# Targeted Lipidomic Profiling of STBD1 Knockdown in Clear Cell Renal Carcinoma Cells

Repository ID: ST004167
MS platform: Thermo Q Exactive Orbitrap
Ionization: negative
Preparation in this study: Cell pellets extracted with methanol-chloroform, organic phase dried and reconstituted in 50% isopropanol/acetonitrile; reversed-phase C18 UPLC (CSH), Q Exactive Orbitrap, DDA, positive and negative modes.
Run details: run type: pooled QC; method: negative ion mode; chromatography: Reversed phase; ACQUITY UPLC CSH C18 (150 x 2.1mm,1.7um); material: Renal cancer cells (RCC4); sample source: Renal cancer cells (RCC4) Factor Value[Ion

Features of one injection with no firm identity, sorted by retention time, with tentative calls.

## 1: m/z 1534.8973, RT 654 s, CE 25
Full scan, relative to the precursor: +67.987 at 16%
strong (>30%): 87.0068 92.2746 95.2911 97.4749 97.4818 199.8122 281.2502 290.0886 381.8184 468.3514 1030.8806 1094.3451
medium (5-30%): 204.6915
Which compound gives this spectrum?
Ion formula probably C74H133N3NaO28-. Another ion of the same compound would help confirm this. Much of the strong signal is not assigned to this ion.

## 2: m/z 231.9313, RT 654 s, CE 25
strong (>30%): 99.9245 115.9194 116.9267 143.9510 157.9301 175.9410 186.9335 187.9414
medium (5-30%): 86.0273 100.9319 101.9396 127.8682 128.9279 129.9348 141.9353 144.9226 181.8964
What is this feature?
Likely inorganic or metal-containing ion.

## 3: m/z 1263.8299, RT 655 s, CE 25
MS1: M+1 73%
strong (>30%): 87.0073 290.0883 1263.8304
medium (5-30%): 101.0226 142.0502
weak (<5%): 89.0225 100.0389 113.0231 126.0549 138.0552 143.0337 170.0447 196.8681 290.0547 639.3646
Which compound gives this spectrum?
Ion formula probably C65H119N2O21-. A better scan would help confirm this.
Annotated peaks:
- m/z 142.0502 C6H8NO3-
- m/z 290.0883 C11H16NO8-
- m/z 1263.8304 precursor

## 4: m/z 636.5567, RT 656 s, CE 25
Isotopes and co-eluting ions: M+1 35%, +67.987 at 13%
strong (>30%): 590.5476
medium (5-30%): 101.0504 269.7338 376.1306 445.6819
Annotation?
Ion formula probably C39H74NO5-.

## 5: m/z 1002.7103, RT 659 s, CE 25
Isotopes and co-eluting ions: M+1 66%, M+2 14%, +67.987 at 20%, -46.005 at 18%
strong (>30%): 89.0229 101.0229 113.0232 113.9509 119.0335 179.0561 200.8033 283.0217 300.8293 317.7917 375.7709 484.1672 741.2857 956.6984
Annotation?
Ion formula C54H100NO15-; adduct and structure open. A better scan would help confirm this. Much of the strong signal is not assigned to this ion.

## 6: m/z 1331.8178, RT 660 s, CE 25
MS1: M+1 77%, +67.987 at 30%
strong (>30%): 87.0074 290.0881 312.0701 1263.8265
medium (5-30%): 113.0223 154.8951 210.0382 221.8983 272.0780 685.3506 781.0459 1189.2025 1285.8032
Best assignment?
[M-H+HCOONa]- of C65H120N2O21; a weak lead is GM3 d20:0/22:1, CCCCCCCCC=CCCCCCCCCCCCC(=O)NC(COC1OC(CO)C(OC2OC(CO)C(O)C(OC3(C(=O)O)CC(O)C(NC(C)=O)C(C(O)C(O)CO)O3)C2O)C(O)C1O)C(O)CCCCCCCCCCCCCCCCC or something close to it. Class: Sphingolipids. Another ion of the same compound would help confirm this.
Annotated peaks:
- m/z 113.0223 C3H6NaO3-
- m/z 210.0382 C7H9NNaO5-
- m/z 272.0780 C11H14NO7-
- m/z 290.0881 C11H16NO8-
- m/z 312.0701 C11H15NNaO8-

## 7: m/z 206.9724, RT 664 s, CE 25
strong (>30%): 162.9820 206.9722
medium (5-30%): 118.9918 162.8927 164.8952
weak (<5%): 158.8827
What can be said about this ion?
Likely inorganic or metal-containing ion.

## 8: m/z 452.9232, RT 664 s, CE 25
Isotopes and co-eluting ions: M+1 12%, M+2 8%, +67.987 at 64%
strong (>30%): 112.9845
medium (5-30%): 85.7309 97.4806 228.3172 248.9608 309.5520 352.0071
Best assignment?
Likely inorganic or metal-containing ion. A better scan would help confirm this.

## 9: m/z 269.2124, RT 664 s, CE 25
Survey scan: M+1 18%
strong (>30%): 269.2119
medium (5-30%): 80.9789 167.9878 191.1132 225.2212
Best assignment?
Ion formula C16H29O3-; adduct and structure open.

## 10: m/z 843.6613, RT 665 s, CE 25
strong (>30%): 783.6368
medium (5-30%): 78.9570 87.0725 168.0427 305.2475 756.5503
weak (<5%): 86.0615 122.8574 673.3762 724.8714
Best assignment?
Probably SM 41:2;O2, C46H91N2O6P, as [M+HCOO]-. The spectrum may be mixed.
Annotated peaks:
- m/z 168.0427 C4H11NO4P-
- m/z 305.2475 C20H33O2-
- m/z 783.6368 C45H88N2O6P- loss of C2H4O2

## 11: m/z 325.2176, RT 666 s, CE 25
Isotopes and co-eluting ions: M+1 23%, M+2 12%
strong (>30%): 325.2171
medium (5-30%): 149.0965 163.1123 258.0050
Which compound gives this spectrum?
Ion C22H29O2-, likely [M-H]- of C22H30O2; structure open.
Annotated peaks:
- m/z 149.0965 C10H13O-
- m/z 163.1123 C11H15O-
- m/z 325.2171 precursor

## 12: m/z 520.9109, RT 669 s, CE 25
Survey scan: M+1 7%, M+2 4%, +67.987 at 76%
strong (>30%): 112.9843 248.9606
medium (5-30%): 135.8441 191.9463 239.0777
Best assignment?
Likely inorganic or metal-containing ion.

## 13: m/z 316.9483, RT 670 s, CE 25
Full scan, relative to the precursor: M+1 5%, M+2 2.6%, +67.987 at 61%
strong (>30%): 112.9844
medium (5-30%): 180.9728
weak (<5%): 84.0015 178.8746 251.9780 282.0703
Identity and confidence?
Likely inorganic or metal-containing ion.

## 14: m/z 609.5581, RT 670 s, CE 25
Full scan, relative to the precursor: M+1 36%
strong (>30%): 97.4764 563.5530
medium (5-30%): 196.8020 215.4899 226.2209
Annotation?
Ion formula probably C37H73N2O4-. Much of the strong signal is not assigned to this ion.

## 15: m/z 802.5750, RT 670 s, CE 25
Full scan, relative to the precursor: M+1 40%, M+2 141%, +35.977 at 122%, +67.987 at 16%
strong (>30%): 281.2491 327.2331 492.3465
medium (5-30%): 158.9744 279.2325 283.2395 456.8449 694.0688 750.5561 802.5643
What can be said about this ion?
Ion C47H81NO7P-, likely [M-H]- of C47H82NO7P; structure open.
Annotated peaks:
- m/z 279.2325 C18H31O2-
- m/z 281.2491 C18H33O2-
- m/z 327.2331 C22H31O2-
- m/z 492.3465 C25H51NO6P-
- m/z 750.5561 C44H79O7P-•

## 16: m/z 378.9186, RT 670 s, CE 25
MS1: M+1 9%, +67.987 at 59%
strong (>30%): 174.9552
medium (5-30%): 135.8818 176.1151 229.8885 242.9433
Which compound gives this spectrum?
Likely inorganic or metal-containing ion.

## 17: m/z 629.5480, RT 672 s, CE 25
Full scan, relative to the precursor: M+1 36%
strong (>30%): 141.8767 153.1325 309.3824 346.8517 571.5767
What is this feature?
Likely inorganic or metal-containing ion.

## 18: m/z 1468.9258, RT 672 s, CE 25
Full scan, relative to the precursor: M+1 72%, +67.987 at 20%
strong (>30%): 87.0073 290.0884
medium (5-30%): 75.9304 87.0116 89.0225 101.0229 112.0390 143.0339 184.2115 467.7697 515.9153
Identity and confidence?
Ion C73H134N3O26-, likely [M-H]- of C73H135N3O26; structure open.
Annotated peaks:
- m/z 143.0339 C4H5N3O3-•
- m/z 290.0884 C11H16NO8-
Structure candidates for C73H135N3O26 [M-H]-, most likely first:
- GM2 d18:0/24:0, CCCCCCCCCCCCCCCCCCCCCCCC(=O)NC(COC1OC(CO)C(OC2OC(CO)C(OC3OC(CO)C(O)C(O)C3NC(C)=O)C(OC3(C(=O)O)CC(O)C(NC(C)=O)C(C(O)C(O)CO)O3)C2O)C(O)C1O)C(O)CCCCCCCCCCCCCCC, p=18%
- none of these, p=82%

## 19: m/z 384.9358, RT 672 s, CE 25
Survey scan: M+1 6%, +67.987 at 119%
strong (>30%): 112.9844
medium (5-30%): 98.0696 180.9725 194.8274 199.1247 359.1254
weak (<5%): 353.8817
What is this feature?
Likely inorganic or metal-containing ion.
